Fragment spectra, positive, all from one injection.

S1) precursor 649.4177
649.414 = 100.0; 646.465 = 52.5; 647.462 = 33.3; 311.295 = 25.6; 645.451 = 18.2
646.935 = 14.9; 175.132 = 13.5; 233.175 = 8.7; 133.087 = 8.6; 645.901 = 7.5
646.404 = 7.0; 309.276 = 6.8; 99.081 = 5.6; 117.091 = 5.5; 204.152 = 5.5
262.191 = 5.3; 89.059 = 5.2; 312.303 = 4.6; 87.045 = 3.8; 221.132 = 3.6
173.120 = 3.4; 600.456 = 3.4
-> Low-mass fragments fit 117.091 C6H13O2+. RT = 459 s

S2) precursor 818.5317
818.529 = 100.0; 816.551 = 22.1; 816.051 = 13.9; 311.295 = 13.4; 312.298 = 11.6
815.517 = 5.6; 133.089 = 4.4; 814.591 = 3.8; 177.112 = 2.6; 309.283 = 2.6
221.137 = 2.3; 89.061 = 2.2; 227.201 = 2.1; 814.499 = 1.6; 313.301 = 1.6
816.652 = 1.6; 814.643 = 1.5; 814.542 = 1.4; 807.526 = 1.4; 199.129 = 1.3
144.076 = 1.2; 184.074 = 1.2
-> Ion formula probably C46H77NO9P+. This scan alone may not settle the call. RT = 470 s

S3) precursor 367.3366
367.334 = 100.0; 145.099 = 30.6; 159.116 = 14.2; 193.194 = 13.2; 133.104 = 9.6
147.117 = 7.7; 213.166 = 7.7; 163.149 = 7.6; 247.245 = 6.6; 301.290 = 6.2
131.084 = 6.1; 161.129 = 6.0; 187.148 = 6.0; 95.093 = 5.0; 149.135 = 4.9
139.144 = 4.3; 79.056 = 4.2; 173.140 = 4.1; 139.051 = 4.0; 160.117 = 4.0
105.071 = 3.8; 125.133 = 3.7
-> Ion formula probably C27H43+. This scan alone may not settle the call. RT = 467 s

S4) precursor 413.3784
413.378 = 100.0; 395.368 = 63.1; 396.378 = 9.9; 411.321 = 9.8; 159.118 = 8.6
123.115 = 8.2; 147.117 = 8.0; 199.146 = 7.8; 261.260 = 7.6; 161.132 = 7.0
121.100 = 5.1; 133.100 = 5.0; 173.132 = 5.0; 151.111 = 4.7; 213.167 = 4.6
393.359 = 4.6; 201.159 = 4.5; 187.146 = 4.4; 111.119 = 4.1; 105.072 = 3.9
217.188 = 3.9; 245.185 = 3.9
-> The ion is C29H49O+. This scan alone may not settle the call. RT = 463 s

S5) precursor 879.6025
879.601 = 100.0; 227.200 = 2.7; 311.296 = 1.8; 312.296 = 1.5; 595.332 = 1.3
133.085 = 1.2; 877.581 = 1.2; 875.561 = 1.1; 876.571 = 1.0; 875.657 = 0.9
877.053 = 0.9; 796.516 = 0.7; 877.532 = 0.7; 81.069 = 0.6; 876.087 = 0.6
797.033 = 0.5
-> Ion formula probably C44H88NaO15+. Another ion of the same compound would help confirm this. RT = 470 s

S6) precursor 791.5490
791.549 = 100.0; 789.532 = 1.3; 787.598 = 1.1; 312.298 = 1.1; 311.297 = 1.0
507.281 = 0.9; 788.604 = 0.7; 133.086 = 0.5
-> The ion is C40H80NaO13+. Another ion of the same compound would help confirm this. RT = 471 s

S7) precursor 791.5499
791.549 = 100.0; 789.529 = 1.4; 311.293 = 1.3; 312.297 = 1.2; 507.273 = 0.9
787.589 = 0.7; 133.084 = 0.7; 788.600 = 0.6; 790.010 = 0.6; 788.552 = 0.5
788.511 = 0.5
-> Ion formula probably C40H80NaO13+. Another ion of the same compound would help confirm this. RT = 470 s

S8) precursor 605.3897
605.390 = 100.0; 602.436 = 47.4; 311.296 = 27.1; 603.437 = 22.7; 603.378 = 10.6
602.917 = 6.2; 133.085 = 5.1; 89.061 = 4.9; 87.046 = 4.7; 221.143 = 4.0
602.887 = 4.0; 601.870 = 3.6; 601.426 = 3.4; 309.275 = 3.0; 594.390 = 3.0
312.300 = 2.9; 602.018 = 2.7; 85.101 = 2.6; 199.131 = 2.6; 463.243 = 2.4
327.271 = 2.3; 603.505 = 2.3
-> Low-mass fragments fit 85.101 C6H13+. RT = 460 s

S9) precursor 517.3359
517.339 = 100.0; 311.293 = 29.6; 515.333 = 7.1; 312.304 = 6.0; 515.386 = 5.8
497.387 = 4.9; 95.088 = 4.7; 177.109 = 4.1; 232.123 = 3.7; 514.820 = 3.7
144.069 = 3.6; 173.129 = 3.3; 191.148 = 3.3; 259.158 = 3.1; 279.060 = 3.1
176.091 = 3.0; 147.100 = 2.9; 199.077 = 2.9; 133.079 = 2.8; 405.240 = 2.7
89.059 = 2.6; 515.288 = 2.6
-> Ion formula probably C27H49O9+. This scan alone may not settle the call. RT = 465 s

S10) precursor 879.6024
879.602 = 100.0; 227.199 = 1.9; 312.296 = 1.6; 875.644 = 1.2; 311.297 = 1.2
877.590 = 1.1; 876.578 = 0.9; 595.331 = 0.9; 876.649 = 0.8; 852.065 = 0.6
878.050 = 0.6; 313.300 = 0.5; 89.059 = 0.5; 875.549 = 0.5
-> Ion formula probably C44H88NaO15+. Another ion of the same compound would help confirm this. RT = 469 s

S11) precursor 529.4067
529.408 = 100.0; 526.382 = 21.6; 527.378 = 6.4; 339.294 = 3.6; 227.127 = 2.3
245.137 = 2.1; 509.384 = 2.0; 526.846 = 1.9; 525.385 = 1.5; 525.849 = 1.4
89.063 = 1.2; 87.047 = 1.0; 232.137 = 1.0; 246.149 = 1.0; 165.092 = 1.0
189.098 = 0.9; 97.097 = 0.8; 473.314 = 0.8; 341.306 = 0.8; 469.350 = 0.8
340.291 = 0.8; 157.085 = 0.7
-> Ion formula probably C28H58NaO7+. Another ion of the same compound would help confirm this. RT = 456 s

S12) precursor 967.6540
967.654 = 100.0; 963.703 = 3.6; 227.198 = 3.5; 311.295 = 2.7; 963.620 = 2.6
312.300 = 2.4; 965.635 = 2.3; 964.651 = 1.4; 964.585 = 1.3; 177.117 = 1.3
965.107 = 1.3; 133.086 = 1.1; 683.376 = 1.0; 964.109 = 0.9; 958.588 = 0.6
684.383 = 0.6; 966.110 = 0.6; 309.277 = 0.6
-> Ion formula probably C48H96NaO17+. Another ion of the same compound would help confirm this. RT = 465 s

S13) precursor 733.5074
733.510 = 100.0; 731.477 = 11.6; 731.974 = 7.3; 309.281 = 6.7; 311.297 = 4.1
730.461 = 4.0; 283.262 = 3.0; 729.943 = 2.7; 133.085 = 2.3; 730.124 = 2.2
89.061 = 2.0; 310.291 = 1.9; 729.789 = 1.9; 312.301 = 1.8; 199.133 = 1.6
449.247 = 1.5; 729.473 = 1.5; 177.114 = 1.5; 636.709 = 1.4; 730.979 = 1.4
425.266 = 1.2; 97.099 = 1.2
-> Unknown. RT = 457 s

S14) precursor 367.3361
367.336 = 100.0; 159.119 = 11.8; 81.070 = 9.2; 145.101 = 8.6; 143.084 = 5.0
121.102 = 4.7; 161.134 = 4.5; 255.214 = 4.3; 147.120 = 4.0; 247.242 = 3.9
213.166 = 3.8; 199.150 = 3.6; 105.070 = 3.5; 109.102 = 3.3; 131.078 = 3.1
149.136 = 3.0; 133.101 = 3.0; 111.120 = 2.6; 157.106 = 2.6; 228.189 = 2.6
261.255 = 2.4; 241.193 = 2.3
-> Ion formula probably C27H43+. RT = 465 s

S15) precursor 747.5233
747.523 = 100.0 = precursor; 311.294 = 1.3 = C20H39O2+; 463.252 = 1.2 = C20H40NaO10+; 745.494 = 0.8; 312.297 = 0.6
177.112 = 0.6; 745.449 = 0.6; 745.994 = 0.6
-> Ion formula probably C38H76NaO12+. This scan alone may not settle the call. RT = 471 s.
Chance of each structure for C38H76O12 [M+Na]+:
CCCCCCCCCCCCCCCCCC(=O)OCCOCCOCCOCCOCCOCCOCCOCCOCCOCCO (27%)
other (73%)
